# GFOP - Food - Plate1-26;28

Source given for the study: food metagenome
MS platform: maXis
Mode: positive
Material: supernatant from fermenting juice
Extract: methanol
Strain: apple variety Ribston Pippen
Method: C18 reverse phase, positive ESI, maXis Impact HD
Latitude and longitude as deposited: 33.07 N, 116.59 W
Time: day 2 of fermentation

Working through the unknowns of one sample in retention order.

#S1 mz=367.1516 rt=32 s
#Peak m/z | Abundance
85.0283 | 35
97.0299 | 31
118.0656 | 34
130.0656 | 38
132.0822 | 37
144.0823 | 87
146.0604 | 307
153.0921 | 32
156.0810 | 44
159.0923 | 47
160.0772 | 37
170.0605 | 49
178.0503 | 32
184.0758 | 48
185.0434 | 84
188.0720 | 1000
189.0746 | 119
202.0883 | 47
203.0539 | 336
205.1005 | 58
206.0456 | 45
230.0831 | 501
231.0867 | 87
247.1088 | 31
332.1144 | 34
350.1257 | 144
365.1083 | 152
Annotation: Tentatively 1-beta-D-Glucopyranosyl-L-tryptophan, NC(Cc1cn(C2OC(CO)C(O)C(O)C2O)c2ccccc12)C(=O)O or a related isomer (C17H22N2O7, [M+H]+). (p = 0.67).
Structure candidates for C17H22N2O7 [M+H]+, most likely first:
1-beta-D-Glucopyranosyl-L-tryptophan, NC(Cc1cn(C2OC(CO)C(O)C(O)C2O)c2ccccc12)C(=O)O 18%
Tryptophan 2-C-mannoside, NC(Cc1c(C2OC(CO)C(O)C(O)C2O)[nH]c2ccccc12)C(=O)O 7%
other 75%
Peak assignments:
144.0823 C10H10N+
146.0604 C9H8NO+
156.0810 C11H10N+
159.0923 C10H11N2+
170.0605 C11H8NO+
184.0758 C12H10NO+
188.0720 C11H10NO2+
202.0883 C12H12NO2+
205.1005 C16H13+
206.0456 C10H8NO4+
230.0831 C13H12NO3+
350.1257 C17H20NO7+ (loss of NH3)

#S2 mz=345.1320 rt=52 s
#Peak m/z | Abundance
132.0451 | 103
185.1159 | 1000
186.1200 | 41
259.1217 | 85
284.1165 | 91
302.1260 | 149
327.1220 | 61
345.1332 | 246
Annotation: Mass differences fit HNCO to 302.1260.

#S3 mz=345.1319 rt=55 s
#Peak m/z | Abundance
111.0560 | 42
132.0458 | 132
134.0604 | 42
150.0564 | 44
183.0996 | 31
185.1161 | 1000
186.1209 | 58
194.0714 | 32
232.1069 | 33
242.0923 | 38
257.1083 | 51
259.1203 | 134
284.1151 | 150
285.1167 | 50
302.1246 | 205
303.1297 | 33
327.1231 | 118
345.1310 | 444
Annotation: Mass differences fit H2O to 327.1231, HNCO to 302.1246.

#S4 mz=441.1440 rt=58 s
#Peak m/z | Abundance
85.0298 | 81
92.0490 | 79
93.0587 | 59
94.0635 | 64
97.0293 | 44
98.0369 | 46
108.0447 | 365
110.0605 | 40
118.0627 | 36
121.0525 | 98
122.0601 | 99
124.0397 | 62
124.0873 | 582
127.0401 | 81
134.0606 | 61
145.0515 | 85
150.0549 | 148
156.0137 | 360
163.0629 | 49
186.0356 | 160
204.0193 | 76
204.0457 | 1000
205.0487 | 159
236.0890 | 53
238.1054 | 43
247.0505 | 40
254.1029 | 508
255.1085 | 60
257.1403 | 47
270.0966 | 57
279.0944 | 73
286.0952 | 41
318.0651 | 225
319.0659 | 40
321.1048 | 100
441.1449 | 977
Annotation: Likely Cc1cc(C)nc(NS(=O)(=O)c2ccc(NC3OC(CO)C(O)C(O)C3O)cc2)n1 (C18H24N4O7S, [M+H]+). Class: Benzene and substituted derivatives. (p = 0.75).
Structure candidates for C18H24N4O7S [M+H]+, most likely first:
Cc1cc(C)nc(NS(=O)(=O)c2ccc(NC3OC(CO)C(O)C(O)C3O)cc2)n1 75%
other 25%
Peak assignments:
85.0298 C4H5O2+
92.0490 C6H6N+
97.0293 C5H5O2+
108.0447 C6H6NO+
122.0601 C7H8NO+
124.0397 C6H6NO2+
124.0873 C6H10N3+
127.0401 C6H7O3+
134.0606 C8H8NO+
150.0549 C8H8NO2+
156.0137 C2H6NO7+
163.0629 C7H7N4O+
236.0890 C7H14N3O6+
238.1054 C7H16N3O6+
441.1449 C18H25N4O7S+ precursor

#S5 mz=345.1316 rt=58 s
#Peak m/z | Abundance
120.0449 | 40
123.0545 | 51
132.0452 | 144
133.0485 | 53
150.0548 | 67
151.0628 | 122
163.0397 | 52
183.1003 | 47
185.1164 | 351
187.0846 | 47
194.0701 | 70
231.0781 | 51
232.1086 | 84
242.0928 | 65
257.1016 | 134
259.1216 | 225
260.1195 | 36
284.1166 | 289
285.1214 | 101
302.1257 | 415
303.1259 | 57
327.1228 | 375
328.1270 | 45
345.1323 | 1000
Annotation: Mass differences fit H2O to 327.1228, HNCO to 302.1257.

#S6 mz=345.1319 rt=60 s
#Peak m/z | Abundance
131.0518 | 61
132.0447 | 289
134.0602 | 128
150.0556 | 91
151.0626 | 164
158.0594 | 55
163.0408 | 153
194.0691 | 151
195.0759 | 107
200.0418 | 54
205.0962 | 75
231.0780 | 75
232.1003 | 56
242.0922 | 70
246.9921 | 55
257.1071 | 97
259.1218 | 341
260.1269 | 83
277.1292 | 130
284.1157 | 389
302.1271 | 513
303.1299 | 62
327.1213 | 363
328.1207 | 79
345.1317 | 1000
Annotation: Mass differences fit H2O to 327.1213, HNCO to 302.1271. Tentative formulas, best first: C15H25N2O3S2+ (90% of fragment height).

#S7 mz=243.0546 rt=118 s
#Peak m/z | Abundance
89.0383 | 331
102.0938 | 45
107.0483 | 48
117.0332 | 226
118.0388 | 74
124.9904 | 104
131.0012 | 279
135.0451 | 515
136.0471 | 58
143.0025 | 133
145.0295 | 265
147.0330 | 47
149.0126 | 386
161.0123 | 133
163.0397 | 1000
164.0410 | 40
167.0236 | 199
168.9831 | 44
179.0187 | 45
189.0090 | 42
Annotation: Reads as calcium adduct ion (CaC7H13N3O4+). (p = 0.68)

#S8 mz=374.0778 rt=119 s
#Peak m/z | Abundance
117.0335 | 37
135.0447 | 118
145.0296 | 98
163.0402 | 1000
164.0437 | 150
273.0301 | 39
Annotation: No annotation.

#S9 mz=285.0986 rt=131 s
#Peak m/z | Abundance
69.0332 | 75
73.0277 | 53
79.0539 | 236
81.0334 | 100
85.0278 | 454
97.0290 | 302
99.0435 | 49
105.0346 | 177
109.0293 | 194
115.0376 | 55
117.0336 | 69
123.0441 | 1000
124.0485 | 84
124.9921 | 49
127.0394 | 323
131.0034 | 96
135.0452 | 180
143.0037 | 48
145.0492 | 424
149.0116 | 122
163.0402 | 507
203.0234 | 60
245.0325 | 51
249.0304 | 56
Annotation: [M+H]+ of C13H16O7; probably Benzoyl-beta-D-glucoside, O=C(OC1OC(CO)C(O)C(O)C1O)c1ccccc1 or a near isomer. Class: Organooxygen compounds. (p = 0.74).
Structure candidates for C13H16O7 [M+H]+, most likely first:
Benzoyl-beta-D-glucoside, O=C(OC1OC(CO)C(O)C(O)C1O)c1ccccc1 74%
other 26%
Peak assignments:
69.0332 C4H5O+
73.0277 C3H5O2+
79.0539 C6H7+
81.0334 C5H5O+
85.0278 C4H5O2+
97.0290 C5H5O2+
99.0435 C5H7O2+
105.0346 C7H5O+
109.0293 C6H5O2+
117.0336 C8H5O+
123.0441 C7H7O2+
127.0394 C6H7O3+
135.0452 C8H7O2+
145.0492 C6H9O4+
163.0402 C9H7O3+

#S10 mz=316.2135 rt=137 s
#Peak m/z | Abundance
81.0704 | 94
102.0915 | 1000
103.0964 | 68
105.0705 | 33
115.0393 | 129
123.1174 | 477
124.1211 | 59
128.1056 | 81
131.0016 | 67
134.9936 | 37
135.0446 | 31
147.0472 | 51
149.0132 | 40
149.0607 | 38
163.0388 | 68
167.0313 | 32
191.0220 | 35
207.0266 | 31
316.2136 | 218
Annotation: Ion C16H30NO5+, likely [M+H]+ of C16H29NO5; structure open. Class: Fatty Acyls. (p = 0.88).
Structure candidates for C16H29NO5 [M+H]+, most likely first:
COC(=O)CCC(=O)OCCN1C(C)(C)CC(O)CC1(C)C 11%
CC1(C)CC(OC(=O)CCCC(=O)O)CC(C)(C)N1CCO (in silico) 3%
COC(=O)CCC(=O)OC1CC(C)(C)N(CCO)C(C)(C)C1 (in silico) 3%
other 83%
Peak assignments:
81.0704 C6H9+
102.0915 C5H12NO+
115.0393 C5H7O3+
123.1174 C9H15+
163.0388 C9H7O3+
316.2136 C16H30NO5+ precursor

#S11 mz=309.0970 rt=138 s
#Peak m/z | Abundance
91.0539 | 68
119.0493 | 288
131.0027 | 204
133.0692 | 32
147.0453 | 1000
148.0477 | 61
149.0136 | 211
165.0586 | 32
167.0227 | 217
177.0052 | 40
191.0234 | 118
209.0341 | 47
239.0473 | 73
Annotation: Tentative composition C15H17O7+. Class: Cinnamic acids and derivatives. (p = 0.78).
Peak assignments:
91.0539 C7H7+
119.0493 C8H7O+
147.0453 C9H7O2+

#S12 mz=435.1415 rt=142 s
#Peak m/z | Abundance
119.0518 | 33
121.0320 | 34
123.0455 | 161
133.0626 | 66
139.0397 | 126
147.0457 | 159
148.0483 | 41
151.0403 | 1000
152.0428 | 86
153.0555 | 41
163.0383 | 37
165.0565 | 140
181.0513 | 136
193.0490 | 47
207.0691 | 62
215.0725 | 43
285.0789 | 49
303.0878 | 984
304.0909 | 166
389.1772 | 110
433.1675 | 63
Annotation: Tentative formulas, best first: C20H23N2O9+ (89% of fragment height).

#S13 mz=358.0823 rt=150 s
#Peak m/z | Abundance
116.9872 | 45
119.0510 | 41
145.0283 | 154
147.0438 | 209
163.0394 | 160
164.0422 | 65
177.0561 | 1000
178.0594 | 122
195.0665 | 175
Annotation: Tentative formulas, best first: C14H17ClN3O6+ (94% of fragment height).

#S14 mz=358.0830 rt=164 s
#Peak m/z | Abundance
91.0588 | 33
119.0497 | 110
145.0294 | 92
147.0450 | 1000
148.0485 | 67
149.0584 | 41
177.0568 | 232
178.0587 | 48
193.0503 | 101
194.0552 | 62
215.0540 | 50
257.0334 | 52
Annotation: Tentative formulas, best first: C15H15F3N3O2S+ (100% of fragment height). The first would be C15H14F3N3O2S as [M+H]+. If C15H15F3N3O2S+: peaks explained: 149.0584 C7H8F3+, 147.0450 C9H7O2+.

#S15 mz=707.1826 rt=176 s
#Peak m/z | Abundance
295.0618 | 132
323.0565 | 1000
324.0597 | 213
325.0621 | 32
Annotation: Tentative composition C32H35O18+. (p = 0.80).
Peak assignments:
295.0618 C17H11O5+
323.0565 C18H11O6+

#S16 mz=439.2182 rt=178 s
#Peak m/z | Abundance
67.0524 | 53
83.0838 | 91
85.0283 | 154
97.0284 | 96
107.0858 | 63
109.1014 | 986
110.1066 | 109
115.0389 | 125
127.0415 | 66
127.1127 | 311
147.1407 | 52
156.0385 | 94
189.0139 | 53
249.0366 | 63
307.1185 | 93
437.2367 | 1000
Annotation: Tentative composition C19H35O11+. (p = 0.67).
Peak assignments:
85.0283 C4H5O2+
97.0284 C5H5O2+
107.0858 C8H11+
109.1014 C8H13+
115.0389 C5H7O3+
127.1127 C8H15O+
307.1185 C16H19O6+
